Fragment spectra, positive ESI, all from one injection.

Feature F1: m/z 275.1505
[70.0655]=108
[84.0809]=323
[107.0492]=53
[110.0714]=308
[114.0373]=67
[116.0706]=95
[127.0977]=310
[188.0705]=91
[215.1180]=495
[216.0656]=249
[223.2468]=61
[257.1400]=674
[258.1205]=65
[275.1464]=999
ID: Precursor loses H2O to 257.1400. Formula candidates: C14H19N4O2+ 0.88. If right, neutral C14H18N4O2, [M+H]+. If C14H19N4O2+: main product ions: 257.1400 C14H17N4O+, 215.1180 C13H15N2O+, 188.0705 C11H10NO2+, 127.0977 C5H11N4+, 116.0706 C5H10NO2+, 110.0714 C5H8N3+, 107.0492 C7H7O+, 84.0809 C5H10N+, 70.0655 C4H8N+. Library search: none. Retention 0.7 min.

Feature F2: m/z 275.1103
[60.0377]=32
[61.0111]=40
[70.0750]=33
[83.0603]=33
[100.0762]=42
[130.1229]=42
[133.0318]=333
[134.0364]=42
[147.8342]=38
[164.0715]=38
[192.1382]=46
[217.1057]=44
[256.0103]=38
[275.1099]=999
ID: Fragments with one fitting formula: 100.0762 C5H10NO+, 83.0603 C4H7N2+. No confident formula. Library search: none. Retention 0.9 min.

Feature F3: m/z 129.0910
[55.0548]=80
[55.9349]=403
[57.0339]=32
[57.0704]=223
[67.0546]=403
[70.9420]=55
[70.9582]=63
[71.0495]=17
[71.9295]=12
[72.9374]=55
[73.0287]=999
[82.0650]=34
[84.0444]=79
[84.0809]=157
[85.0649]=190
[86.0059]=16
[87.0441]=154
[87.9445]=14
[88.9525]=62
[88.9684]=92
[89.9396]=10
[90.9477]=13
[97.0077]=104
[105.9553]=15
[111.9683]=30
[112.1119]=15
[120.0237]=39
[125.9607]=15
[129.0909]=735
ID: Precursor loses C3H6 to 87.0441, C4H8 to 73.0287. Fragments with one fitting formula: 87.0441 C4H7O2+, 85.0649 C5H9O+, 84.0809 C5H10N+, 84.0444 C4H6NO+, 73.0287 C3H5O2+, 67.0546 C5H7+, 57.0704 C4H9+, 55.0548 C4H7+. Often a marker: 84.0809 (lysine or pipecolate immonium); isomers are possible. No confident formula. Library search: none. Retention 0.9 min.

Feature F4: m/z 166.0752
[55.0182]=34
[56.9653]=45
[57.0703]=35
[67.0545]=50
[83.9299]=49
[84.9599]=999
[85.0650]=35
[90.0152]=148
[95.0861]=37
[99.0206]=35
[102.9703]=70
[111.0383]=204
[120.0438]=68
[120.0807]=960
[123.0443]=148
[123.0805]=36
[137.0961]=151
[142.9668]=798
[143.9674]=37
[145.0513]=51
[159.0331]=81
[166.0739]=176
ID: Fragments with one fitting formula: 123.0443 C7H7O2+, 120.0807 C8H10N+. Often a marker: 120.0807 (phenylalanine immonium); isomers are possible. No confident formula. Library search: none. Retention 0.9 min.

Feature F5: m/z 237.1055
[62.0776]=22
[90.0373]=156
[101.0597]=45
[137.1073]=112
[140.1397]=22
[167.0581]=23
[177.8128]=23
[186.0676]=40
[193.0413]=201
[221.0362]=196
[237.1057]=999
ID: Fragments with one fitting formula: 137.1073 C8H13N2+. No confident formula. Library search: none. Retention 1.5 min.

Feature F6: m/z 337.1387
[70.0657]=416 = C4H8N+
[71.0253]=82
[72.0812]=102 = C4H10N+
[84.0447]=85 = C4H6NO+
[84.0810]=601 = C5H10N+
[86.0969]=120 = C5H12N+
[88.0005]=58
[110.0714]=128
[114.0550]=85 = C5H8NO2+
[116.0708]=105 = C5H10NO2+
[122.0718]=94 = C8H10O+•
[130.0867]=283 = C6H12NO2+
[152.0713]=88 = C8H10NO2+
[156.0780]=134
[164.0701]=61 = C9H10NO2+
[191.1189]=71
[197.8336]=66
[246.1255]=89 = C15H18O3+•
[253.2727]=66
[276.1355]=244
[287.1691]=65
[300.1338]=89
[301.1175]=102 = C16H17N2O4+
[319.1311]=424
[337.1402]=999 = C16H21N2O6+ precursor
ID: Ion formula probably C16H21N2O6+. The call may need more than this one scan. Retention 0.6 min.

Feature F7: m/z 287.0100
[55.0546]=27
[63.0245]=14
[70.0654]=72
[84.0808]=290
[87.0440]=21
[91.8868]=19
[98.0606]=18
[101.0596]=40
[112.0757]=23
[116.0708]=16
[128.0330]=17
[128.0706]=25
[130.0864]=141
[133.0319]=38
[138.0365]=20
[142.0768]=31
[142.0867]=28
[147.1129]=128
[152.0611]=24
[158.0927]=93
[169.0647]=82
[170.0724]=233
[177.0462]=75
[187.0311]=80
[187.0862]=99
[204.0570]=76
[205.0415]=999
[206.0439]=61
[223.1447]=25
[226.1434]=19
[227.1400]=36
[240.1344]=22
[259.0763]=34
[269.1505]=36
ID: Fragments with one fitting formula: 84.0808 C5H10N+, 70.0654 C4H8N+. Often a marker: 84.0808 (lysine or pipecolate immonium); isomers are possible. No confident formula. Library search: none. Retention 0.6 min.

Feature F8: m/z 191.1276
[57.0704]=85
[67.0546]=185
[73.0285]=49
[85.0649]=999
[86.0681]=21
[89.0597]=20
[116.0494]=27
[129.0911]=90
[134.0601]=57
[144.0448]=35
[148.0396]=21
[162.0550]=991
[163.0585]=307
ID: C9H19O4+; most likely C9H18O4 as [M+H]+. No structure assigned. Much of the strong signal is not assigned to this ion. Retention 1.8 min.

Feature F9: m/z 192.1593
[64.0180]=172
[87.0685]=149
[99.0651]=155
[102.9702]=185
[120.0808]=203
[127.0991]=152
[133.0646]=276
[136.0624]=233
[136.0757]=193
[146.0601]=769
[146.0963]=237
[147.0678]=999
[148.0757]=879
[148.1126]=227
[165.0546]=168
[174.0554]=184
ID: Ion formula probably C9H22NO3+. Retention 0.9 min.

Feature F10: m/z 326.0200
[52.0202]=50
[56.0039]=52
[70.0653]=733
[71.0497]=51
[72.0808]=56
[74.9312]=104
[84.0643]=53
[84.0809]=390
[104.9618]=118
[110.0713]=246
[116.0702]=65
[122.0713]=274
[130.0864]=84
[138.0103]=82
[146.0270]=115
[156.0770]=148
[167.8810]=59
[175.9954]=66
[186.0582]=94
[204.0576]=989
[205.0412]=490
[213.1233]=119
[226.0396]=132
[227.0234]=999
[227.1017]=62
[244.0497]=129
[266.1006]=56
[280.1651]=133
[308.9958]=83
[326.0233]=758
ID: Fragments with one fitting formula: 122.0713 C6H8N3+, 116.0702 C5H10NO2+, 110.0713 C5H8N3+, 84.0809 C5H10N+, 72.0808 C4H10N+, 71.0497 C4H7O+, 70.0653 C4H8N+. Often a marker: 110.0713 (histidine immonium), 84.0809 (lysine or pipecolate immonium), 70.0653 (proline immonium); isomers are possible. No confident formula. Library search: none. Retention 0.6 min.

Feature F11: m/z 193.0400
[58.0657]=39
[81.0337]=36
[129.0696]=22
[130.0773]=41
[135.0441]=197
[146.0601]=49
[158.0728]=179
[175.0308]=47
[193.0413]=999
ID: Precursor loses H2O to 175.0308. Fragments with one fitting formula: 129.0696 C10H9+, 81.0337 C5H5O+, 58.0657 C3H8N+. No confident formula. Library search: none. Retention 1.4 min.

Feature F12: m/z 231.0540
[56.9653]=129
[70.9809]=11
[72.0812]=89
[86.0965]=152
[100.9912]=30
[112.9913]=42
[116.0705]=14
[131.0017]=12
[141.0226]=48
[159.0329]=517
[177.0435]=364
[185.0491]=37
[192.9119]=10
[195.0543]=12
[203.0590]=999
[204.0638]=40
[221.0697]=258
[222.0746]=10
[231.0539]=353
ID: Precursor loses CO to 203.0590. Fragments with one fitting formula: 72.0812 C4H10N+. Formula candidates: C7H11N4O3S+ 0.21. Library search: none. Retention 0.9 min.

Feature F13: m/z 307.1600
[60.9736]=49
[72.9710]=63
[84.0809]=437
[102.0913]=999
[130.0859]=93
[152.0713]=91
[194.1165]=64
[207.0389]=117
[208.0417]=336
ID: Fragments with one fitting formula: 102.0913 C5H12NO+, 84.0809 C5H10N+. Often a marker: 84.0809 (lysine or pipecolate immonium); isomers are possible. No confident formula. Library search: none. Retention 0.7 min.

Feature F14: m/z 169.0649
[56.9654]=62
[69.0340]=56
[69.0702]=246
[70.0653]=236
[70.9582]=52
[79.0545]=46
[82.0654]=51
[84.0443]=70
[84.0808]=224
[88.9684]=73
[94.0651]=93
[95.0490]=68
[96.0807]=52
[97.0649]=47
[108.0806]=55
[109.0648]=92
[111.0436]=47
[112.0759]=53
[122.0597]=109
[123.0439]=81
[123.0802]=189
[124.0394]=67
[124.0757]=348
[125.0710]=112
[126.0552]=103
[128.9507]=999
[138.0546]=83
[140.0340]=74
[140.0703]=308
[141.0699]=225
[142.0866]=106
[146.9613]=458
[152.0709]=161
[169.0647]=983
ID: Precursor loses CO to 141.0699. Fragments with one fitting formula: 141.0699 C11H9+, 108.0806 C7H10N+, 96.0807 C6H10N+, 94.0651 C6H8N+. No confident formula. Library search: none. Retention 0.6 min.

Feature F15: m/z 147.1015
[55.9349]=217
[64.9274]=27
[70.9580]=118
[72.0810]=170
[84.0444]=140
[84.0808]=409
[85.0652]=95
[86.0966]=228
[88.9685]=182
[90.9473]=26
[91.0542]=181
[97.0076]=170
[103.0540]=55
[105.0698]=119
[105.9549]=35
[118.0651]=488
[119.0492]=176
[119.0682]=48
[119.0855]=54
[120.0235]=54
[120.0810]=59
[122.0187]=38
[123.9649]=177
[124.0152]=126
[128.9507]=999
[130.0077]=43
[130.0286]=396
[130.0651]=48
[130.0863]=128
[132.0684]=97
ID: Fragments with one fitting formula: 86.0966 C5H12N+, 85.0652 C5H9O+, 84.0808 C5H10N+, 72.0810 C4H10N+. Often a marker: 86.0966 (leucine or isoleucine immonium), 84.0808 (lysine or pipecolate immonium); isomers are possible. No confident formula. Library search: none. Retention 0.9 min.

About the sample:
Organism: Mus musculus
Acquired on: Q Exactive
Preparation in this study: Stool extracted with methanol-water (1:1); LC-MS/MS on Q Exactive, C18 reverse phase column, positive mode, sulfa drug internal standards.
Run details: material: stool; strain: C57BL/6N; extract: methanol-water (1:1); time: surgery; sleep: ad libitum; latitude and longitude as deposited: 42.06 N, 87.67 W; treatment: BBS (control); method: C18 reverse phase, positive mode, Q Exactive
Project: ONR Primary - Stool
